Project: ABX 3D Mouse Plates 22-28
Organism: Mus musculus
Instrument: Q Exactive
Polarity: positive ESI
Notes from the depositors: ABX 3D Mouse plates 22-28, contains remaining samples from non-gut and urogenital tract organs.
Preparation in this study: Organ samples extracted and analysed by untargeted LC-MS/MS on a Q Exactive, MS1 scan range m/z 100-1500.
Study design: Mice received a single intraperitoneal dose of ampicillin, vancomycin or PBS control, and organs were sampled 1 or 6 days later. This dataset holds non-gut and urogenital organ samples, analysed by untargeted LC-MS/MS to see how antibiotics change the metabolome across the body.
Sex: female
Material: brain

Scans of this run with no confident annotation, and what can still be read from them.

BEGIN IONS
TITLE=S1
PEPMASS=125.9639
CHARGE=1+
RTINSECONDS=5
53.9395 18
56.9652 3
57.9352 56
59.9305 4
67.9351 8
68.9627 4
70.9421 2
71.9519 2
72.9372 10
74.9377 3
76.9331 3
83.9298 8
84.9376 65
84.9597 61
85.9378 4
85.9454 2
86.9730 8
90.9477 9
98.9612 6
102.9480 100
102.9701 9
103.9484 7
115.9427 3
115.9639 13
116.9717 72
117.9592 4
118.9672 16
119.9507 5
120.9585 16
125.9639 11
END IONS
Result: Reads as inorganic or metal-containing ion.

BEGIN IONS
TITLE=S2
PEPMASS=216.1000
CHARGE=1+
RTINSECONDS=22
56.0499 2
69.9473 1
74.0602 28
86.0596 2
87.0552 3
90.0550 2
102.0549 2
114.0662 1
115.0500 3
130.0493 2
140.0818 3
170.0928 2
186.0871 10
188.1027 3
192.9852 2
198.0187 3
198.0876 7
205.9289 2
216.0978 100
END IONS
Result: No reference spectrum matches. Formula: undetermined.

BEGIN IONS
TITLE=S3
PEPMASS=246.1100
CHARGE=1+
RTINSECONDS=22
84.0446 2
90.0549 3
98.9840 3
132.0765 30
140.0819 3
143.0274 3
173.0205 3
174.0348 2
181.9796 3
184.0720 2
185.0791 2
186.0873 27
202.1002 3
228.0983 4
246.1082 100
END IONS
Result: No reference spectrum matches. Formula: undetermined.

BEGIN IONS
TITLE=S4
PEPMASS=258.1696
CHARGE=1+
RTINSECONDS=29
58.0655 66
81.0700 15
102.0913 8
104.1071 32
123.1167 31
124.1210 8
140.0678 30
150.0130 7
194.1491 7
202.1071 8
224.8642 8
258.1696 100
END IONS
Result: Likely formula C13H23NO4 ([M+H]+, ion C13H24NO4+).
Chance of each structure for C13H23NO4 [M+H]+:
4-oxo-4-(2,2,6,6-tetramethylpiperidin-4-yl)oxybutanoic acid, CC1(C)CC(OC(=O)CCC(=O)O)CC(C)(C)N1 45%
COC(=O)CC(=O)OC1CC(C)(C)NC(C)(C)C1 8%
something else 47%

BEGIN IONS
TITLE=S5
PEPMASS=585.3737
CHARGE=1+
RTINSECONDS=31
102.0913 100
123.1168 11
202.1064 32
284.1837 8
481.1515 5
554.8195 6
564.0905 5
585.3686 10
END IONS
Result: Tentative composition C30H53N2O9+.
Chance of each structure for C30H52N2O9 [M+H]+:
CC1(C)CC(OC(=O)CCC(=O)OC2CC(C)(C)N(CCOC(=O)CCC(=O)O)C(C)(C)C2)CC(C)(C)N1CCO (in silico) 10%
something else 90%

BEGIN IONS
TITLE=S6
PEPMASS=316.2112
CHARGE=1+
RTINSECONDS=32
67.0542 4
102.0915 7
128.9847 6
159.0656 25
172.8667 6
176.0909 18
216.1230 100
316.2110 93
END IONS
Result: [M+H]+ of C16H29NO5; best candidate, uncertain: COC(=O)CCC(=O)OCCN1C(C)(C)CC(O)CC1(C)C.
Chance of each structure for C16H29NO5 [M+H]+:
COC(=O)CCC(=O)OCCN1C(C)(C)CC(O)CC1(C)C 63%
C=C(CC(=O)OC)OOCCN1C(C)(C)CC(O)CC1(C)C 6%
COC(=O)CCC(=O)OCCN1C(C)(C)CCC(O)C1(C)C 3%
something else 28%

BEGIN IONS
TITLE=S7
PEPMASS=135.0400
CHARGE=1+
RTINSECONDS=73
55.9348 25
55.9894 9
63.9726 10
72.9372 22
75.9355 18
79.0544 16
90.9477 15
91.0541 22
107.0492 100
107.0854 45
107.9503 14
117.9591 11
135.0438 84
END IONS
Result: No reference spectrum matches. Formula: undetermined.

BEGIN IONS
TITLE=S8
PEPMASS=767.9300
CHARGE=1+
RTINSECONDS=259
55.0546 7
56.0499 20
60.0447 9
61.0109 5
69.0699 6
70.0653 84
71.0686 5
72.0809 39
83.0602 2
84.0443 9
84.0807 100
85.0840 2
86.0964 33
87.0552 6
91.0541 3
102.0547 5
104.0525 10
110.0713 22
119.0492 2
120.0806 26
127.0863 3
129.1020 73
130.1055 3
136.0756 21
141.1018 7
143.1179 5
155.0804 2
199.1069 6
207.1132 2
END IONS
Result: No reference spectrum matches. Formula: undetermined.

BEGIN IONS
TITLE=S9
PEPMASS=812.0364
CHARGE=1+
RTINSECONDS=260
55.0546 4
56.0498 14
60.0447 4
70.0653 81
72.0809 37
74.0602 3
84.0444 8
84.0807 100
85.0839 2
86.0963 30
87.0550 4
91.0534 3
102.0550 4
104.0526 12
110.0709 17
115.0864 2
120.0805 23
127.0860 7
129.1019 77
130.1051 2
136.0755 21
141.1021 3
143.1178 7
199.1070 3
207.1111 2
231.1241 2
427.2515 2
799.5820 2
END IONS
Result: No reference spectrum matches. Formula: undetermined.

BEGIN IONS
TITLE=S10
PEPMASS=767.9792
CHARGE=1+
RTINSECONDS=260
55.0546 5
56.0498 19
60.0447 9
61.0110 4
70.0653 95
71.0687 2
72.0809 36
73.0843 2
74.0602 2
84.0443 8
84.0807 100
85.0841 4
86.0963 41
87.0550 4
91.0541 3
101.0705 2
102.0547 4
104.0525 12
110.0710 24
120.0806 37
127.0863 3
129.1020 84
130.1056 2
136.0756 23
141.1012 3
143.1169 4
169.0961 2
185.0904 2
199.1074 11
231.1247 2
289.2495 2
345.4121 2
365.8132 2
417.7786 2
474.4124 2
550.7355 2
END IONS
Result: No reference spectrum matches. Formula: undetermined.

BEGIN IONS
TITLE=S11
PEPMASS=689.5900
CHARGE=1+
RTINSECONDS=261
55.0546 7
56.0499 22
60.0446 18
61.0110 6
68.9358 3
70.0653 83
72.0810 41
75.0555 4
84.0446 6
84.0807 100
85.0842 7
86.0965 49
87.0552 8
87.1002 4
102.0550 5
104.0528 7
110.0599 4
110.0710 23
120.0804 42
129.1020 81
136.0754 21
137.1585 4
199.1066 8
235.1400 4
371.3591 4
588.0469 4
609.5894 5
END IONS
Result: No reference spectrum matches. Formula: undetermined.

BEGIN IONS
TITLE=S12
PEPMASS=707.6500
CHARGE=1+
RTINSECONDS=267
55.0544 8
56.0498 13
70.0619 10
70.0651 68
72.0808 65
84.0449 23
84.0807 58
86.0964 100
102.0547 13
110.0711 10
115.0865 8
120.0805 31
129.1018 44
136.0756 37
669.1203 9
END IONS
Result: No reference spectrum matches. Formula: undetermined.

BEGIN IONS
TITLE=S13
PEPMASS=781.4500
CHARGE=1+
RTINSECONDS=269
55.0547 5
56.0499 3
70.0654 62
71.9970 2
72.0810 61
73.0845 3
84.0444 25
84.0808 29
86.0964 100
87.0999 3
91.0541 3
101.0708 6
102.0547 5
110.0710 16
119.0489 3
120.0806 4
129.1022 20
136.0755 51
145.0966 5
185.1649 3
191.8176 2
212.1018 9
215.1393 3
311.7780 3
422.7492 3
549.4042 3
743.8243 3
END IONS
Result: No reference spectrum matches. Formula: undetermined.

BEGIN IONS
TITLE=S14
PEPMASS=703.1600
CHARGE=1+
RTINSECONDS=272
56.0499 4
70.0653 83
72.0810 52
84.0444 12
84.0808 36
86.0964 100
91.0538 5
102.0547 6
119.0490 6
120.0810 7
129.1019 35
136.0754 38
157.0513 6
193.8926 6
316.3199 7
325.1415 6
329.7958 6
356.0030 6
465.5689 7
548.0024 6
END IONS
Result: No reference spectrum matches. Formula: undetermined.

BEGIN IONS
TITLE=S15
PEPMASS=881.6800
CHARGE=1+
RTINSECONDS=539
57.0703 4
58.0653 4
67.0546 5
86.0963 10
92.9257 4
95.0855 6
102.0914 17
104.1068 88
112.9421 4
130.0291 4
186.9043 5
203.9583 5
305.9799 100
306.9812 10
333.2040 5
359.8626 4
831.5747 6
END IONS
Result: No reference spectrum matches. Formula: undetermined.

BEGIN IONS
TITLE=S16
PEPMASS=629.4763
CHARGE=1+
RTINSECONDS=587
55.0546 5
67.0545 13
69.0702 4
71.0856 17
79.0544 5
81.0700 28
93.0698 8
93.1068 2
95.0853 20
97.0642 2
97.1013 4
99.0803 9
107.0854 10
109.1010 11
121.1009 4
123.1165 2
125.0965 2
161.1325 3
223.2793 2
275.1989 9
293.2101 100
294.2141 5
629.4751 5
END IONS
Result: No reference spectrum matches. Candidate ion formulas, none certain: C39H65O6+ (89% of fragment height). If right, neutral C39H64O6, [M+H]+. If C39H65O6+: main product ions: 293.2101 C18H29O3+, 109.1010 C8H13+, 95.0853 C7H11+, 81.0700 C6H9+, 71.0856 C5H11+, 67.0545 C5H7+.

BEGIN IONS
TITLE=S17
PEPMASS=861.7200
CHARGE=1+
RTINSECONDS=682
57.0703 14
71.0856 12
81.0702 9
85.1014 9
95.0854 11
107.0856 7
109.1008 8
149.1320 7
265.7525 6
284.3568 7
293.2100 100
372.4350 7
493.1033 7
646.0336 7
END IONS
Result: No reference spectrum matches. Formula: undetermined.

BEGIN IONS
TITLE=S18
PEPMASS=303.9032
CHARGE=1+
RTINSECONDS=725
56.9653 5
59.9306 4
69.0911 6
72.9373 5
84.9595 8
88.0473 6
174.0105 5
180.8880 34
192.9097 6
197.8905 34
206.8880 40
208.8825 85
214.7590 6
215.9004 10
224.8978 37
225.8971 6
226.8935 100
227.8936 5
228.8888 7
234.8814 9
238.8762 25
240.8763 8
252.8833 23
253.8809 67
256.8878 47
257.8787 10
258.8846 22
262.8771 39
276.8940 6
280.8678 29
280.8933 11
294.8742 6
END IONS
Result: Reads as inorganic or metal-containing ion.
